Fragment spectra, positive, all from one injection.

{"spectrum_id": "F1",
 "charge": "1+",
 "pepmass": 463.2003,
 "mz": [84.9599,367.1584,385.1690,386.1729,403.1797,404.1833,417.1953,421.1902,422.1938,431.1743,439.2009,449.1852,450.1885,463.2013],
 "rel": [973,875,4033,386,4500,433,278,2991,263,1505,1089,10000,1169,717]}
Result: Precursor loses CH4O to 431.1743, C2H2O to 421.1902, C2H4O2 to 403.1797. Candidate ion formulas, none certain: C21H35O9S+, score 0.15. Observed at 9.3 min.

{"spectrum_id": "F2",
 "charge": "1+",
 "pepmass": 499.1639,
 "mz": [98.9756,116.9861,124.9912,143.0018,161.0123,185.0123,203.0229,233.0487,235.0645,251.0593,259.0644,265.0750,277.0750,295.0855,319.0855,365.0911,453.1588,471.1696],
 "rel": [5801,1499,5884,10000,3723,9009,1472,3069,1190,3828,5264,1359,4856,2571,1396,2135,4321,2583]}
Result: Precursor loses CO to 471.1696, CH2O2 to 453.1588. Observed at 9.8 min.

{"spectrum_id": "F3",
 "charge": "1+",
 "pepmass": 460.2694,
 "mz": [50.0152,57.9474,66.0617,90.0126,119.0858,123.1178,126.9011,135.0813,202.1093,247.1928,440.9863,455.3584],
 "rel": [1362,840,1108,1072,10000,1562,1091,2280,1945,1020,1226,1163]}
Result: Ion formula probably C26H38NO6+. This scan alone may not settle the call. Observed at 9.6 min.

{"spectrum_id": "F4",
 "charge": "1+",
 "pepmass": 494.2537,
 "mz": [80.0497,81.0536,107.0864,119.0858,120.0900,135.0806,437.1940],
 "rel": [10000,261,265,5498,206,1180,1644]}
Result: Low-mass fragments fit 135.0806 C9H11O+, 119.0858 C9H11+, 80.0497 C5H6N+. Candidate ion formulas, none certain: C29H36NO6+, score 0.87. The first would be C29H35NO6 as [M+H]+. Observed at 9.8 min.

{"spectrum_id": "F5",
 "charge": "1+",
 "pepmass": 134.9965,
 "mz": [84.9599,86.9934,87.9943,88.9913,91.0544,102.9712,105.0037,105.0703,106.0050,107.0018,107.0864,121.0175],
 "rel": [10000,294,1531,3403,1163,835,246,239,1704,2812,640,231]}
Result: Likely calcium adduct ion: CaC2H7O4+. Observed at 9.6 min.

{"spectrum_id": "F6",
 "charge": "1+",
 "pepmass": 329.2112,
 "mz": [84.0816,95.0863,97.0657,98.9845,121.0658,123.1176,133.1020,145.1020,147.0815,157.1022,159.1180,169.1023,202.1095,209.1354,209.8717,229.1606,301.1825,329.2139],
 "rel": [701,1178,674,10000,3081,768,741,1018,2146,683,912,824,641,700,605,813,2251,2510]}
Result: Fragment formulas: 147.0815 C10H11O+, 145.1020 C11H13+, 121.0658 C8H9O+, 95.0863 C7H11+. Ion C21H29O3+, likely [M+H]+ of C21H28O3; structure open. Observed at 9.4 min.

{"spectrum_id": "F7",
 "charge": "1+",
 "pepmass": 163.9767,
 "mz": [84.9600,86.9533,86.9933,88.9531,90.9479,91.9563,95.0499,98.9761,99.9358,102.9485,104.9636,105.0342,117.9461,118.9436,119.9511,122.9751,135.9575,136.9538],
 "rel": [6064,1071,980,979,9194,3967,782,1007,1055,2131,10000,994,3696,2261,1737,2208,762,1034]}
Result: Likely inorganic or metal-containing ion. Observed at 9.1 min.

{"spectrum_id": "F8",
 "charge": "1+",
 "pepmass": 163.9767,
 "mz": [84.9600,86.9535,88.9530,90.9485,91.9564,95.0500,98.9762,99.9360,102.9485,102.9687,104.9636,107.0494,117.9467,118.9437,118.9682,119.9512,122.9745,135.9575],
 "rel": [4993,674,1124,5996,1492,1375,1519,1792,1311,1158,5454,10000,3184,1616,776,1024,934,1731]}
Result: Likely inorganic or metal-containing ion. Observed at 9.6 min.

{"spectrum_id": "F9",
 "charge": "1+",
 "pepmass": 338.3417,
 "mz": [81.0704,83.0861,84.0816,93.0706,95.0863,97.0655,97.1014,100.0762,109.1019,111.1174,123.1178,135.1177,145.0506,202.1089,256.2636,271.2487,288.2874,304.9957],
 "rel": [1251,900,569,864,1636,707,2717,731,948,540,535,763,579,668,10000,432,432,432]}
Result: Assigned ions: 256.2636 C16H34NO+, 97.1014 C7H13+, 95.0863 C7H11+. Ion C22H44NO+, likely [M+H]+ of C22H43NO; structure open. Observed at 9.7 min.
Ranked candidates for C22H43NO [M+H]+: N-cyclohexylhexadecanamide, CCCCCCCCCCCCCCCC(=O)NC1CCCCC1 6% | something else 94%

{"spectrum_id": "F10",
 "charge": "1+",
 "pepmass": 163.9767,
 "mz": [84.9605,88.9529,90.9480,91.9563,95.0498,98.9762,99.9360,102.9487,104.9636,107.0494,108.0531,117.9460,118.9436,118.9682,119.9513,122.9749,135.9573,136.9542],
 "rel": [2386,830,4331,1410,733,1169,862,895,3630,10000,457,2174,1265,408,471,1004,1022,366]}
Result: Likely inorganic or metal-containing ion. Observed at 9.5 min.

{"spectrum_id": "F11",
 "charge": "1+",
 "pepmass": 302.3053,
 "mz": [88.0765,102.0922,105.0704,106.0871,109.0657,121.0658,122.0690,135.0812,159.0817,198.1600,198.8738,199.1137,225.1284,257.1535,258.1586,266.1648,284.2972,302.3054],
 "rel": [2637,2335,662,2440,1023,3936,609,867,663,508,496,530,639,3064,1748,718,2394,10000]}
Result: Main product ions: 106.0871 C4H12NO2+, 88.0765 C4H10NO+. Composition C18H40NO2+; not identified further. Observed at 9.7 min.

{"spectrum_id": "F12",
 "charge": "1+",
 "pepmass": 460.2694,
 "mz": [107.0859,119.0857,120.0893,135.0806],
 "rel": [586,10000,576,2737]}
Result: Ion formula probably C26H38NO6+. This scan alone may not settle the call. Observed at 9.8 min.

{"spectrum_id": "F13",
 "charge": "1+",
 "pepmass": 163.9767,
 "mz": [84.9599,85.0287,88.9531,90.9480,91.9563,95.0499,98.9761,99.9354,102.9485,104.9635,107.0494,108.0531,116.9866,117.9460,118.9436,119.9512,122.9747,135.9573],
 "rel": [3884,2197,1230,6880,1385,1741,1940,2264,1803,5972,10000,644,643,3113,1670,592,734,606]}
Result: Likely inorganic or metal-containing ion. Observed at 9.5 min.

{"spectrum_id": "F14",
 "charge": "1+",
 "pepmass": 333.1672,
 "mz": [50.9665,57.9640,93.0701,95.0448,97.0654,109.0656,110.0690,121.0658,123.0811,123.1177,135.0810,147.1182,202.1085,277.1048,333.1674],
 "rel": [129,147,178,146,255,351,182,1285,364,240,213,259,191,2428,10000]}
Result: Precursor loses C4H8 to 277.1048. Ion formula probably C17H26NaO5+. Observed at 9.6 min.

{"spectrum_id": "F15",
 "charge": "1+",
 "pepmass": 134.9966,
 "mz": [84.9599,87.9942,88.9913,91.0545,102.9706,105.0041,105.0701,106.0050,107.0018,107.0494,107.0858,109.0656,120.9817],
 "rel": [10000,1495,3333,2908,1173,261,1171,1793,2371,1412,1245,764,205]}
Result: Likely calcium adduct ion: CaC2H7O4+. Observed at 9.5 min.

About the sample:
Mass spectrometer: Thermo Fusion
Run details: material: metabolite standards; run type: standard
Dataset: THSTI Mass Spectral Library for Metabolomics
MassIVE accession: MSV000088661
